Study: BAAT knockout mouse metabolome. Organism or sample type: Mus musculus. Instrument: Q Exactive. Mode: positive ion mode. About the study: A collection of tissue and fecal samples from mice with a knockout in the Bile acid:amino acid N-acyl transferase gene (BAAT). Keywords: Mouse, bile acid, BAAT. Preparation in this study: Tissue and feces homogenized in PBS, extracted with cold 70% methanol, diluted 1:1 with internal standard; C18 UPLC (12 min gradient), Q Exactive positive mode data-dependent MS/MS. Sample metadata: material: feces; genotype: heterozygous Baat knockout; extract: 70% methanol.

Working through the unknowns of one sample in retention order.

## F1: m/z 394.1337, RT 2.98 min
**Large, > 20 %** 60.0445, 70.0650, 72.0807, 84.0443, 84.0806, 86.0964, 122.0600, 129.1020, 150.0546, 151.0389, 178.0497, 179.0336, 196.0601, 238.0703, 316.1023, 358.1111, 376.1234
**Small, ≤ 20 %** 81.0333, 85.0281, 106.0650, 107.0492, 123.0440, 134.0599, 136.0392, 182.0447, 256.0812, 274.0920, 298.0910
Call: [M+H]+ of C15H23NO11; a weak lead is CC(=O)NC1C(O)CC(O)(C(=O)O)OC1C(OC(C)=O)C(O)COC(C)=O or something close to it.
Peak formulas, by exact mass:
- 60.0445 C2H6NO+
- 70.0650 C4H8N+
- 72.0807 C4H10N+
- 81.0333 C5H5O+
- 84.0443 C4H6NO+
- 84.0806 C5H10N+
- 85.0281 C4H5O2+
- 86.0964 C5H12N+
- 106.0650 C7H8N+
- 107.0492 C7H7O+
- 122.0600 C7H8NO+
- 123.0440 C7H7O2+
- 134.0599 C8H8NO+
- 136.0392 C7H6NO2+
- 150.0546 C8H8NO2+
- 151.0389 C8H7O3+
- 178.0497 C9H8NO3+
- 179.0336 C9H7O4+
- 182.0447 C8H8NO4+
- 196.0601 C9H10NO4+
- 256.0812 C11H14NO6+
- 274.0920 C11H16NO7+
- 298.0910 C13H16NO7+ (loss of C2H8O4)
- 316.1023 C13H18NO8+ (loss of C2H6O3)
- 376.1234 C15H22NO10+ (loss of H2O)
Chance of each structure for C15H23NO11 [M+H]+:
- 19% CC(=O)NC1C(O)CC(O)(C(=O)O)OC1C(OC(C)=O)C(O)COC(C)=O
- 14% CC(=O)NC1C(O)CC(O)(C(=O)O)OC1C(O)C(COC(C)=O)OC(C)=O
- 6% CC(=O)NC(C(O)CC(=O)C(=O)O)C(O)C(OC(C)=O)C(O)COC(C)=O
- 4% CC(=O)NC(C(O)CC(=O)C(=O)O)C(O)C(O)C(COC(C)=O)OC(C)=O
- 57% not listed

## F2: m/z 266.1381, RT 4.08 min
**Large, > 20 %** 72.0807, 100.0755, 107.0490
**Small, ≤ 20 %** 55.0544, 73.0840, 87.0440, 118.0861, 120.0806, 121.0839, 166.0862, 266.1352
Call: Ion formula probably C14H20NO4+. This ion alone may not settle the call.
Peak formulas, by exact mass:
- 55.0544 C4H7+
- 72.0807 C4H10N+
- 87.0440 C4H7O2+
- 100.0755 C5H10NO+
- 107.0490 C7H7O+
- 118.0861 C5H12NO2+
- 120.0806 C8H10N+
- 166.0862 C9H12NO2+
- 266.1352 C14H20NO4+ (precursor)

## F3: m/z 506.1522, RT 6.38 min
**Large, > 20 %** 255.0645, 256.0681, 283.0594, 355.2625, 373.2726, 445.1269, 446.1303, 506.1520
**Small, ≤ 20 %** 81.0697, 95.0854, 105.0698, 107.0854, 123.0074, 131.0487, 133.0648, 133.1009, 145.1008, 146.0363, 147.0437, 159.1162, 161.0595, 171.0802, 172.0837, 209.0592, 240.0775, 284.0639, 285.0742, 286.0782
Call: Ion C28H25O9+, likely [M+H]+ of C28H24O9; structure open. The selected precursor is its M+1 isotope peak.

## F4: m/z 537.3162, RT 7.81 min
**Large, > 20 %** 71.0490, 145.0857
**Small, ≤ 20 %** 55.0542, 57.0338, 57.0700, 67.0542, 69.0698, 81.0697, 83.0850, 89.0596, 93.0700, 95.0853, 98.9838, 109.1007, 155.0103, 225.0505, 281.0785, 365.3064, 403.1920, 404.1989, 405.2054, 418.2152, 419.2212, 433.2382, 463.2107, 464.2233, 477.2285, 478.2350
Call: Ion formula probably C26H50O9P+.
Peak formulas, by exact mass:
- 55.0542 C4H7+
- 57.0338 C3H5O+
- 67.0542 C5H7+
- 69.0698 C5H9+
- 71.0490 C4H7O+
- 81.0697 C6H9+
- 89.0596 C4H9O2+
- 95.0853 C7H11+
- 98.9838 H4O4P+
- 109.1007 C8H13+
- 145.0857 C7H13O3+
- 155.0103 C3H8O5P+
- 281.0785 C10H18O7P+

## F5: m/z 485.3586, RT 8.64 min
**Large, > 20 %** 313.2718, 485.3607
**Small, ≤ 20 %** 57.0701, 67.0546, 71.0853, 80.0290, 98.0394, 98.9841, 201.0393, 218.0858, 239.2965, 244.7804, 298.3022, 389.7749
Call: Low-mass fragments fit 71.0853 C5H11+, 67.0546 C5H7+, 57.0701 C4H9+. No formula scored well. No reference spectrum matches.
